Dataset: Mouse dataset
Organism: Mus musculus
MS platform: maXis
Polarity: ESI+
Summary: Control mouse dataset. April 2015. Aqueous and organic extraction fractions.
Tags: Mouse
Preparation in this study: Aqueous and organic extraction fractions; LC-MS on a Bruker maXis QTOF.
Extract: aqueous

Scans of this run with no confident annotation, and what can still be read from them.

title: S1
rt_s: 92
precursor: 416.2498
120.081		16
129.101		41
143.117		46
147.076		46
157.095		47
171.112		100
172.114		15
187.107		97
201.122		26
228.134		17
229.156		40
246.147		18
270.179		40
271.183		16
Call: Best ion formula, uncertain: C18H34N5O6+.
Peaks:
  143.117: C7H15N2O+
  147.076: C5H11N2O3+
  171.112: C8H15N2O2+
  187.107: C8H15N2O3+
  201.122: C9H17N2O3+
  228.134: C10H18N3O3+ (loss of C8H16N2O3)
  246.147: C15H20NO2+ (loss of C3H14N4O4)
  270.179: C13H24N3O3+ (loss of C5H10N2O3)

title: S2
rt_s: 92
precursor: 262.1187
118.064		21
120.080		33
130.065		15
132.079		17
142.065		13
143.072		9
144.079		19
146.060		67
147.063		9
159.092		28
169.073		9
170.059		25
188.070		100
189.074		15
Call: Tentatively Glycyl-tryptophan, NCC(=O)NC(Cc1c[nH]c2ccccc12)C(=O)O or a related isomer (C13H15N3O3, [M+H]+). Likely class: Carboxylic acids and derivatives.
Peaks:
  118.064: C8H8N+ (loss of C5H8N2O3)
  130.065: C9H8N+ (loss of C4H8N2O3)
  142.065: C10H8N+ (loss of C3H8N2O3)
  144.079: C10H10N+ (loss of C3H6N2O3)
  146.060: C9H8NO+ (loss of C4H8N2O2)
  170.059: C11H8NO+ (loss of C2H8N2O2)
  188.070: C11H10NO2+ (loss of C2H6N2O)
Possible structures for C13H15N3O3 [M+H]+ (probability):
  Glycyl-tryptophan, NCC(=O)NC(Cc1c[nH]c2ccccc12)C(=O)O 70%
  not listed 30%

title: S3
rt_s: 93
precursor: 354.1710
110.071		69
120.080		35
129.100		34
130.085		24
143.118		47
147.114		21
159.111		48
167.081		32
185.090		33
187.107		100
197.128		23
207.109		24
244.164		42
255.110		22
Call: Fragments with one fitting formula: 143.118 C7H15N2O+, 110.071 C5H8N3+.

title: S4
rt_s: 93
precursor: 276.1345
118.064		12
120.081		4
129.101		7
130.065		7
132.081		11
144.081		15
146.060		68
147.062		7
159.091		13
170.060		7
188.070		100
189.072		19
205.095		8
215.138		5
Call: Likely Alanyl-tryptophan, CC(N)C(=O)NC(Cc1c[nH]c2ccccc12)C(=O)O or a close isomer (C14H17N3O3, [M+H]+).
Peaks:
  130.065: C9H8N+ (loss of C5H10N2O3)
  132.081: C9H10N+ (loss of C5H8N2O3)
  144.081: C10H10N+ (loss of C4H8N2O3)
  146.060: C9H8NO+ (loss of C5H10N2O2)
  159.091: C10H11N2+ (loss of C4H7NO3)
  170.060: C11H8NO+ (loss of C3H10N2O2)
  188.070: C11H10NO2+ (loss of C3H8N2O)
  205.095: C11H13N2O2+ (loss of C3H5NO)
Possible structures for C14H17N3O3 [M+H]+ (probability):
  Alanyl-tryptophan, CC(N)C(=O)NC(Cc1c[nH]c2ccccc12)C(=O)O 70%
  not listed 30%

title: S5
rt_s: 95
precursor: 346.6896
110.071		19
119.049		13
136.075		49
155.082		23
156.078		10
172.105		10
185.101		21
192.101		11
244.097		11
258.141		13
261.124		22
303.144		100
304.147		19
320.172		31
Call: Unassigned.

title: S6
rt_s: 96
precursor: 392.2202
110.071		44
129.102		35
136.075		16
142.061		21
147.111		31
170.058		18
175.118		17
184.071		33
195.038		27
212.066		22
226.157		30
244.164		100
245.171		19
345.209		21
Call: Unknown.

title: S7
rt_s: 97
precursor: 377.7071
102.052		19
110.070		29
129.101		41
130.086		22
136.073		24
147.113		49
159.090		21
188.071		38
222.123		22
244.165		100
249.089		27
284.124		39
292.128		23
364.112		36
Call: Fragments with one fitting formula: 159.090 C10H11N2+, 130.086 C6H12NO2+, 110.070 C5H8N3+.

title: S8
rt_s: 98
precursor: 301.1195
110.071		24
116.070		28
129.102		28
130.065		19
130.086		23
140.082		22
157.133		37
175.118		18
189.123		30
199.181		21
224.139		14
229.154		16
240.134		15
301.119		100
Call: Fragments with one fitting formula: 130.086 C6H12NO2+, 130.065 C9H8N+, 116.070 C5H10NO2+.

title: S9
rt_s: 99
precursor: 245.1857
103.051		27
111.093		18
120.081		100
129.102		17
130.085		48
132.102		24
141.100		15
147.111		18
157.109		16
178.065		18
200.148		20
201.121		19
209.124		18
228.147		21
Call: Best ion formula, uncertain: C12H25N2O3+. Some main peaks are unassigned, so the spectrum may be mixed.

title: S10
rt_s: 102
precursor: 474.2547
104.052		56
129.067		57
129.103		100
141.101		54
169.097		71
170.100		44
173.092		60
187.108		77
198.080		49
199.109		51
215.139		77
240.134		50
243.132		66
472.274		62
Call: Best ion formula, uncertain: C20H36N5O8+. This spectrum alone may not be enough to confirm it.
Peaks:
  169.097: C8H13N2O2+
  173.092: C7H13N2O3+
  187.108: C8H15N2O3+
  215.139: C10H19N2O3+
  240.134: C11H18N3O3+
  243.132: C9H17N5O3+•

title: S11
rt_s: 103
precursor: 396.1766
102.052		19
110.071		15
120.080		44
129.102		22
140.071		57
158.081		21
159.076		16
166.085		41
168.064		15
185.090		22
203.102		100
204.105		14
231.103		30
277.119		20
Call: Likely formula C18H25N3O7 ([M+H]+, ion C18H26N3O7+).
Peaks:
  110.071: C5H8N3+
  140.071: C7H10NO2+
  158.081: C7H12NO3+
  159.076: C6H11N2O3+
  166.085: C9H12NO2+
  185.090: C8H13N2O3+
  203.102: C8H15N2O4+ (loss of C10H11NO3)
  231.103: C17H13N+•
  277.119: C14H17N2O4+ (loss of C4H9NO3)
Possible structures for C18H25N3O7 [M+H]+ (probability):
  Thr-Glu-Phe, CC(O)C(N)C(=O)NC(CCC(=O)O)C(=O)NC(Cc1ccccc1)C(=O)O 30%
  not listed 70%

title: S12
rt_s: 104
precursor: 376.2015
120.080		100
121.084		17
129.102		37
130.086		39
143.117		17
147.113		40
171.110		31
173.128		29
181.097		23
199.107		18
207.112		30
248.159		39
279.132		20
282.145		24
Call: Fragments with one fitting formula: 130.086 C6H12NO2+.

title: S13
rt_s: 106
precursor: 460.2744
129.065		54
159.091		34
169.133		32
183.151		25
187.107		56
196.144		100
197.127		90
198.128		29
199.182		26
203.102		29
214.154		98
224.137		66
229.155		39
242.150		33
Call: Likely formula C20H37N5O7 ([M+H]+, ion C20H38N5O7+). This scan alone may not settle the call.
Peaks:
  129.065: C5H9N2O2+
  159.091: C10H11N2+
  169.133: C9H17N2O+
  187.107: C8H15N2O3+
  196.144: C10H18N3O+
  197.127: C10H17N2O2+
  198.128: C14H16N+
  203.102: C8H15N2O4+
  214.154: C10H20N3O2+
  224.137: C11H18N3O2+
  229.155: C11H21N2O3+
  242.150: C11H20N3O3+

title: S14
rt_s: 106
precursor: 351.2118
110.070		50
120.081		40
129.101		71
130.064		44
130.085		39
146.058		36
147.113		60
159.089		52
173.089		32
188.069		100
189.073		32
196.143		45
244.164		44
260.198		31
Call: Fragments with one fitting formula: 110.070 C5H8N3+.

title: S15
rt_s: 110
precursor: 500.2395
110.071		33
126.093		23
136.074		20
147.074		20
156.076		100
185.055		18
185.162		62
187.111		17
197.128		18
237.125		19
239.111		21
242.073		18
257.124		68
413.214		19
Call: Unassigned.
